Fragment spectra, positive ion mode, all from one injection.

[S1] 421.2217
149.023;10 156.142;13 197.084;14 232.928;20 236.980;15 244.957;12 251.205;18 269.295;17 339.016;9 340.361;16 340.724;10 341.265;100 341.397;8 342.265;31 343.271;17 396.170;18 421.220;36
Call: Ion formula C18H38NaO7S+; adduct and structure open. This scan alone may not settle the call. It comes off at 6.0 min.

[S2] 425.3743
149.104;16 221.135;10 231.177;6 241.053;8 242.028;13 267.159;6 275.124;11 291.192;13 321.004;7 321.107;5 322.310;100 [C21H40NO+] 323.317;45 324.333;9 342.268;7 343.282;5 405.259;5 406.258;6 419.189;5 423.221;11 425.374;25 [precursor]
Call: [M+H]+ of C25H48N2O3; a weak lead is CCCCCCCCC=CCCCCCCCC(=O)NCCC[N+](C)(C)CC(=O)[O-] or something close to it. Estimated probability 0.65. It comes off at 6.0 min.
Candidates for C25H48N2O3 [M+H]+, with the chance of each: CCCCCCCCC=CCCCCCCCC(=O)NCCC[N+](C)(C)CC(=O)[O-], p=0.65 | not listed, p=0.35

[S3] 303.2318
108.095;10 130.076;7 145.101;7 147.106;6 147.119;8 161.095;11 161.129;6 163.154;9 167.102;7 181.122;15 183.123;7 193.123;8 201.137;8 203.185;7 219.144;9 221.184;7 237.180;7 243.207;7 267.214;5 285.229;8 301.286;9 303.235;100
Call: Low-mass fragments fit 145.101 C11H13+. No formula scored well. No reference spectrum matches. It comes off at 6.0 min.

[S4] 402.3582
105.072;6 136.118;5 157.093;6 175.148;6 [C13H19+] 231.166;5 234.047;6 283.263;100 [C18H35O2+] 284.267;25 320.284;6 321.239;4 330.135;5 359.202;7 402.358;69 [precursor]
Call: Tentative composition C23H48NO4+. Estimated probability 0.61. It comes off at 6.0 min.

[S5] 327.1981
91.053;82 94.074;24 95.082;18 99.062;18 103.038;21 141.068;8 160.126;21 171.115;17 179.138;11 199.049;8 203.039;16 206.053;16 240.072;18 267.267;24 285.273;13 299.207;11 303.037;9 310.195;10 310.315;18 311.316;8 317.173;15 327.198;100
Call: Tentative composition C18H31O3S+. This scan alone may not settle the call. It comes off at 6.0 min.

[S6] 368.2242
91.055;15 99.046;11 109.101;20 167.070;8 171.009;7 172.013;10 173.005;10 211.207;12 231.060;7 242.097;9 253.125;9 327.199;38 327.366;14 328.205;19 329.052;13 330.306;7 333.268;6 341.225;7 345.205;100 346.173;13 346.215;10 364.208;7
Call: Low-mass fragments fit 109.101 C8H13+, 91.055 C7H7+. Commonly read as 91.055 (benzyl or tropylium), though other structures fit. No formula scored well. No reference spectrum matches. It comes off at 6.1 min.

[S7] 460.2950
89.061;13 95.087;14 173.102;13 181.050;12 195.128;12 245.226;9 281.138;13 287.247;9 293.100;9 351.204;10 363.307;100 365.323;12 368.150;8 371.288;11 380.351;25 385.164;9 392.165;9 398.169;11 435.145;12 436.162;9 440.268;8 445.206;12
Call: Ion formula C20H46NO8S+; adduct and structure open. This scan alone may not settle the call. It comes off at 6.1 min.

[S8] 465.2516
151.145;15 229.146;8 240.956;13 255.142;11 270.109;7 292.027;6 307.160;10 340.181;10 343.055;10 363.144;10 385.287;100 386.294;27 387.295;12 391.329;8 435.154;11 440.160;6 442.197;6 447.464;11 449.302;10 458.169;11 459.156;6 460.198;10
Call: Tentative composition C20H42NaO8S+. This scan alone may not settle the call. Much of the strong signal is not assigned to this ion. It comes off at 6.1 min.

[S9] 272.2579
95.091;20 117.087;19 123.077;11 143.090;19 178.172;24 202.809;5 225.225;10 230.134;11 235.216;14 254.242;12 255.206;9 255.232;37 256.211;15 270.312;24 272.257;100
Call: Ion formula C16H34NO2+; adduct and structure open. It comes off at 6.1 min.

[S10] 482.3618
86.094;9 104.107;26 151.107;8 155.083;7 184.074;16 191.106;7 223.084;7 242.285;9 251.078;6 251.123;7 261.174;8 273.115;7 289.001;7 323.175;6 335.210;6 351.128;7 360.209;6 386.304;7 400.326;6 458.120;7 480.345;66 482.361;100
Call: Tentative composition C24H53NO6P+. This scan alone may not settle the call. It comes off at 6.1 min.

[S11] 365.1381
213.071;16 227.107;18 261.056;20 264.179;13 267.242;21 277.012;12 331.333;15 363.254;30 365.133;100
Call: Tentative composition C20H22NaO5+. This scan alone may not settle the call. It comes off at 6.1 min.

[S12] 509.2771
145.078;7 173.104;11 184.073;24 [C9H12O4+•] 248.175;9 282.242;8 283.172;9 [C14H28NaO2S+] 339.281;7 351.766;14 371.168;10 407.198;9 410.975;9 429.321;100 [C22H46NaO6+ (SO3 lost)] 430.313;30 434.193;7 447.176;8 452.286;7 467.134;7 468.198;7 481.152;7 491.198;10 507.227;8 507.313;11
Call: Ion C22H46NaO9S+, likely [M+Na]+ of C22H46O9S; structure open. Class: Organic sulfuric acids and derivatives. This scan alone may not settle the call. Estimated probability 0.83. It comes off at 6.1 min.
Candidates for C22H46O9S [M+Na]+, with the chance of each: C12-alkyl-5-ethoxy-sulfate, CCCCCCCCCCCCOCCOCCOCCOCCOCCOS(=O)(=O)O, p=0.35 | not listed, p=0.65

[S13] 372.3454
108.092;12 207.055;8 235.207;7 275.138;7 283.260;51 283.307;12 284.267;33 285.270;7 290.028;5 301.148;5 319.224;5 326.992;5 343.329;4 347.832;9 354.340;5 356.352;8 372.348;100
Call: Ion formula C22H46NO3+; adduct and structure open. This scan alone may not settle the call. It comes off at 6.1 min.

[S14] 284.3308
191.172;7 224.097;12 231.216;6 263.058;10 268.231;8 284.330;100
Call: Tentative composition C19H42N+. It comes off at 6.1 min.

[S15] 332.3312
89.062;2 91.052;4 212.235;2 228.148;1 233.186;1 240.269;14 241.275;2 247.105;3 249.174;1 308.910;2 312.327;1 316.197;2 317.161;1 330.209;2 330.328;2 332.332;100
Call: [M]+ of C23H42N: Benzyl-dimethyl-tetradecylammonium, CCCCCCCCCCCCCC[N+](C)(C)Cc1ccccc1, or an isomer much like it. It comes off at 6.2 min.

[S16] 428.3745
126.067;11 168.033;8 174.137;8 175.131;19 [C9H19O3+] 184.076;11 187.144;10 191.107;10 [C12H15O2+] 253.216;10 [C16H29O2+] 302.030;9 304.158;11 309.279;76 [C20H37O2+] 310.287;34 327.205;9 329.252;10 370.845;8 371.162;15 383.175;9 385.124;10 399.208;9 413.259;8 426.339;12 428.371;100 [precursor]
Call: Tentative composition C25H50NO4+. Estimated probability 0.84. It comes off at 6.2 min.

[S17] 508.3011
104.106;29 [C5H14NO+] 121.091;14 161.117;13 [C8H17O3+] 171.102;16 [C9H15O3+] 184.073;22 [C5H15NO4P+] 189.110;23 273.127;15 276.996;12 308.859;12 319.221;11 323.159;10 367.284;100 [C22H39O4+] 368.284;34 383.142;13 397.155;13 401.179;13 451.307;17 461.124;15 468.093;11 488.365;13 506.324;14 508.308;14 [precursor]
Call: Tentative composition C24H47NO8P+. Estimated probability 0.75. It comes off at 6.2 min.

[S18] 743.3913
95.082;7 117.093;8 155.094;9 181.089;7 189.110;11 204.092;6 225.143;7 227.123;8 239.230;7 273.231;7 287.095;11 [C9H19O10+] 301.145;9 [C18H21O4+] 385.250;7 483.368;100 [C28H51O6+] 484.364;33 484.405;8 496.317;6 531.313;8 [C27H47O10+] 569.321;6 582.332;9 622.023;7 727.371;7 [C33H60O15P+ (CH4 lost)]
Call: Probably PI 25:1;O2, C34H63O15P, as [M+H]+. This scan alone may not settle the call. Estimated probability 0.73. It comes off at 6.2 min.

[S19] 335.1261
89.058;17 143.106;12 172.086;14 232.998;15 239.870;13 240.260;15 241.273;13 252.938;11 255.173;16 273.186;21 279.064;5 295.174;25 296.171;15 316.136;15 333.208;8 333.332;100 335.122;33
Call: Tentative composition C19H20NaO4+. Another ion of the same compound would help confirm this. Much of the strong signal is not assigned to this ion. It comes off at 6.2 min.

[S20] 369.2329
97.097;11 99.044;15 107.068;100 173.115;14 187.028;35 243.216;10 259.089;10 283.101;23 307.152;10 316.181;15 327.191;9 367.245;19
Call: Tentative composition C17H37O6S+. This scan alone may not settle the call. Much of the strong signal is not assigned to this ion. It comes off at 6.3 min.

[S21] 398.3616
97.102;3 105.070;3 [C8H9+] 189.024;4 211.045;2 269.154;3 296.293;4 [C19H38NO+] 309.278;53 [C20H37O2+ (C4H11NO lost)] 310.284;17 311.279;3 312.076;2 398.360;100 [precursor]
Call: Ion formula C24H48NO3+; adduct and structure open. This scan alone may not settle the call. Estimated probability 0.91. It comes off at 6.3 min.

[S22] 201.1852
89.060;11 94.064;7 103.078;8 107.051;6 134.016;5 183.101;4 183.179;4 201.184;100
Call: [M+H]+ of C12H24O2; a weak lead is Dodecanoic acid, CCCCCCCCCCCC(=O)O or something close to it. It comes off at 6.3 min.

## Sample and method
Organism or sample type: Homo sapiens
Acquired on: maXis
Preparation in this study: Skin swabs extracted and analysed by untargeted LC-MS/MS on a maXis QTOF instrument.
Clinical group: psoriasis
Material: skin swab
Dataset: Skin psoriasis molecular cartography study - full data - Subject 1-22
